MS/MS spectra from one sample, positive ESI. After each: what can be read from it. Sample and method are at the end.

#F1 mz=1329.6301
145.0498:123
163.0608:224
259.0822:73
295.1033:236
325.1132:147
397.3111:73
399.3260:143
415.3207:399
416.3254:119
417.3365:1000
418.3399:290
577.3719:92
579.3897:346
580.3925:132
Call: Best ion formula, uncertain: C61H101O31+. Estimated probability 0.53. Elutes at 266 s.
Peak assignments: 145.0498 = C6H9O4+ | 163.0608 = C6H11O5+ | 259.0822 = C11H15O7+ | 295.1033 = C11H19O9+ | 325.1132 = C12H21O10+ | 397.3111 = C27H41O2+ | 399.3260 = C27H43O2+ | 415.3207 = C27H43O3+ | 417.3365 = C27H45O3+

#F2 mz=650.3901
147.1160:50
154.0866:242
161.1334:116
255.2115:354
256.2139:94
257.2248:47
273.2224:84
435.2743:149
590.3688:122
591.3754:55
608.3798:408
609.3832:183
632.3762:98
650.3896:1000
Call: Best ion formula, uncertain: C35H56NO10+. Estimated probability 0.74. Elutes at 269 s.
Peak assignments: 154.0866 = C8H12NO2+ | 161.1334 = C12H17+ | 255.2115 = C19H27+ | 273.2224 = C19H29O+ | 435.2743 = C25H39O6+ | 590.3688 = C33H52NO8+ (C2H4O2 lost) | 591.3754 = C33H53NO8+• | 608.3798 = C33H54NO9+ (C2H2O lost) | 650.3896 = precursor

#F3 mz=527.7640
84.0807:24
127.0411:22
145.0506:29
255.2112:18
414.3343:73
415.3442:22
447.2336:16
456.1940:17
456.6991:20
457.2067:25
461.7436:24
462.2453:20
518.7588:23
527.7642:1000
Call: Small ions: 84.0807 C5H10N+. Elutes at 268 s.

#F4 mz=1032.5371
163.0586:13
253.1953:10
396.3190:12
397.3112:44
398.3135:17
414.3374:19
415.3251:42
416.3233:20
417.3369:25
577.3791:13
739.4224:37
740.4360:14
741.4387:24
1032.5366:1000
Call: [M+H]+ of C50H81NO21; a weak lead is CC1CC(O)C2C(C)C3C(CC4C5CC=C6CC(OC7OC(CO)C(OC8OC(CO)C(O)C(OC9OCC(O)C(O)C9O)C8OC8OC(CO)C(O)C(O)C8O)C(O)C7O)CCC6(C)C5CCC43C)N2C1 or something close to it. Likely class: Steroids and steroid derivatives. A better scan would help confirm this. Estimated probability 0.51. Elutes at 269 s.
Peak assignments: 253.1953 = C19H25+ | 397.3112 = C27H41O2+ | 414.3374 = C27H44NO2+ | 415.3251 = C30H41N+• | 417.3369 = C27H45O3+ | 577.3791 = C36H51NO5+• | 740.4360 = C39H64O13+• | 1032.5366 = precursor

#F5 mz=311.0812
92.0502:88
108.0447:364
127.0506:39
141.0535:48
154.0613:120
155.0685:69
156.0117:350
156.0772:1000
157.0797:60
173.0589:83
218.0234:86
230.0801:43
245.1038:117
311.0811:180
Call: [M+H]+ of C12H14N4O4S, probably Sulfadimethoxine, COc1cc(NS(=O)(=O)c2ccc(N)cc2)nc(OC)n1. Likely class: Benzene and substituted derivatives. Estimated probability 0.79. Elutes at 260 s.
Possible structures for C12H14N4O4S [M+H]+ (probability): Sulfadimethoxine, COc1cc(NS(=O)(=O)c2ccc(N)cc2)nc(OC)n1, p=0.79 | sulphamoprine, COc1cc(OC)nc(NS(=O)(=O)c2ccc(N)cc2)n1, p=0.09 | Sulfadoxine, COc1ncnc(NS(=O)(=O)c2ccc(N)cc2)c1OC, p=0.05 | none of these, p=0.07
Peak assignments: 92.0502 = C6H6N+ (*c1ccc(N)cc1) | 108.0447 = C6H6NO+ | 154.0613 = C6H8N3O2+ (*Nc1cc(OC)nc(OC)n1) | 156.0117 = C6H6NO2S+ (*S(=O)(=O)c1ccc(N)cc1) | 156.0772 = C6H10N3O2+ (*Nc1cc(OC)nc(OC)n1) | 218.0234 = C6H8N3O4S+ (*S(=O)(=O)Nc1cc(OC)nc(OC)n1) | 245.1038 = C12H13N4O2+ (H2O2S lost) | 311.0811 = precursor

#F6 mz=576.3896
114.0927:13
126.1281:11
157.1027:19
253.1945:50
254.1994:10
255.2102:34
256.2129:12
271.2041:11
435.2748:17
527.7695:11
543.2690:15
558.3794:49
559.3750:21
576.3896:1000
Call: Best ion formula, uncertain: C33H54NO7+. A better scan would help confirm this. Elutes at 268 s.

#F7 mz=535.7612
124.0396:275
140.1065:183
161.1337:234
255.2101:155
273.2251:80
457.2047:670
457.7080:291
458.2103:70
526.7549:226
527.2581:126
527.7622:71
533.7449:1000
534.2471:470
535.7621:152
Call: Small ions: 161.1337 C12H17+, 124.0396 C6H6NO2+. Elutes at 266 s.

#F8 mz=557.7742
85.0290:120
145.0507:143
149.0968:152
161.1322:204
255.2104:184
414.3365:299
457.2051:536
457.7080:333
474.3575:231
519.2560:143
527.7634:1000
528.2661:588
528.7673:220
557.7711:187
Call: Mass differences fit CH2O to 527.7634. Small ions: 161.1322 C12H17+, 149.0968 C10H13O+, 85.0290 C4H5O2+. Elutes at 258 s.

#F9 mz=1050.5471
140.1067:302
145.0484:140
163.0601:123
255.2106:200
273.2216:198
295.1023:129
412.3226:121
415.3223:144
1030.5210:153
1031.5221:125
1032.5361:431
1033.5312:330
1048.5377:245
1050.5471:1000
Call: Best ion formula, uncertain: C50H84NO22+. Estimated probability 0.52. Elutes at 264 s.
Peak assignments: 163.0601 = C6H11O5+ | 255.2106 = C19H27+ | 273.2216 = C19H29O+ | 295.1023 = C11H19O9+ | 412.3226 = C27H42NO2+ | 415.3223 = C27H43O3+ | 1032.5361 = C50H82NO21+ (H2O lost) | 1050.5471 = precursor

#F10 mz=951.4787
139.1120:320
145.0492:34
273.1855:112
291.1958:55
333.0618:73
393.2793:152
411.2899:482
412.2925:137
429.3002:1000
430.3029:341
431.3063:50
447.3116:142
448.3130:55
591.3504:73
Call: Ion C45H75O21+, likely [M+H]+ of C45H74O21; structure open. Likely class: Steroids and steroid derivatives. Estimated probability 0.80. Elutes at 260 s.
Peak assignments: 139.1120 = C9H15O+ | 273.1855 = C18H25O2+ | 291.1958 = C18H27O3+ | 333.0618 = C16H13O8+ | 393.2793 = C27H37O2+ | 411.2899 = C27H39O3+ | 429.3002 = C27H41O4+ | 447.3116 = C27H43O5+

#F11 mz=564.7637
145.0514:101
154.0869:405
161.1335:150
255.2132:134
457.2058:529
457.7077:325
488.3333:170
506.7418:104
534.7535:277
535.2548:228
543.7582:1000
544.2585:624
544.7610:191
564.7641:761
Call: Mass differences fit CH2O to 534.7535. Small ions: 161.1335 C12H17+, 154.0869 C8H12NO2+, 145.0514 C7H5N4+. Elutes at 270 s.

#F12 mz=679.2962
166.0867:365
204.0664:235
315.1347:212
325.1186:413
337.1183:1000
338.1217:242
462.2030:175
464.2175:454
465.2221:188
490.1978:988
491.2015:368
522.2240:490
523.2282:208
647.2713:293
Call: [M+H]+ of C35H42N4O10; best candidate, uncertain: Hv-NCC-1, COC(=O)C1C(=O)c2c([nH]c(Cc3[nH]c(C=O)c(C)c3CCO)c2C)C1c1[nH]c(CC2NC(=O)C(C(O)CO)=C2C)c(C)c1CCC(=O)O. Likely class: Tetrapyrroles and derivatives. Estimated probability 0.69. Elutes at 261 s.
Possible structures for C35H42N4O10 [M+H]+ (probability): Hv-NCC-1, COC(=O)C1C(=O)c2c([nH]c(Cc3[nH]c(C=O)c(C)c3CCO)c2C)C1c1[nH]c(CC2NC(=O)C(C(O)CO)=C2C)c(C)c1CCC(=O)O, p=0.69 | none of these, p=0.31
Peak assignments: 166.0867 = C9H12NO2+ | 204.0664 = C11H10NO3+ | 315.1347 = C17H19N2O4+ | 325.1186 = C18H17N2O4+ | 337.1183 = C19H17N2O4+ | 462.2030 = C26H28N3O5+ | 464.2175 = C26H30N3O5+ | 490.1978 = C27H28N3O6+ | 522.2240 = C28H32N3O7+ | 647.2713 = C34H39N4O9+ (CH4O lost)

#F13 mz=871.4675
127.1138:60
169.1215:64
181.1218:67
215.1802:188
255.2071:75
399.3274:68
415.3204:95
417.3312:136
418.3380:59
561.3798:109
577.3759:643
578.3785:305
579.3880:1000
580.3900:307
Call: Best ion formula, uncertain: C44H71O17+. Estimated probability 0.74. Elutes at 266 s.
Peak assignments: 215.1802 = C16H23+ | 399.3274 = C27H43O2+ | 415.3204 = C27H43O3+ | 561.3798 = C33H53O7+ | 577.3759 = C33H53O8+ | 579.3880 = C33H55O8+

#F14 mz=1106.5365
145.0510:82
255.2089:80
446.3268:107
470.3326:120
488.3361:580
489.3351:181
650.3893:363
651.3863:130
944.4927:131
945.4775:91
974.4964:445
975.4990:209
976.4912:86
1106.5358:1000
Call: Best ion formula, uncertain: C52H84NO24+. Likely class: Steroids and steroid derivatives. Estimated probability 0.78. Elutes at 270 s.
Peak assignments: 145.0510 = C6H9O4+ | 446.3268 = C27H44NO4+ | 470.3326 = C22H48NO9+ | 651.3863 = C31H57NO13+• | 974.4964 = C47H76NO20+ | 976.4912 = C50H74NO18+

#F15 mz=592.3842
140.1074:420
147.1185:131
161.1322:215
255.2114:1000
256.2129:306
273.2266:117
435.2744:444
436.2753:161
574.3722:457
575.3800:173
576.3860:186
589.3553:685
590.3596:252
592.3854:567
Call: Composition C33H54NO8+; not identified further. A better scan would help confirm this. Elutes at 267 s.

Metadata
Source given for the study: food metagenome
Acquired on: maXis
Extract: ethanol
Method: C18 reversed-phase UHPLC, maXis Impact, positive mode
Time: Day 5
Material: tomato
Project: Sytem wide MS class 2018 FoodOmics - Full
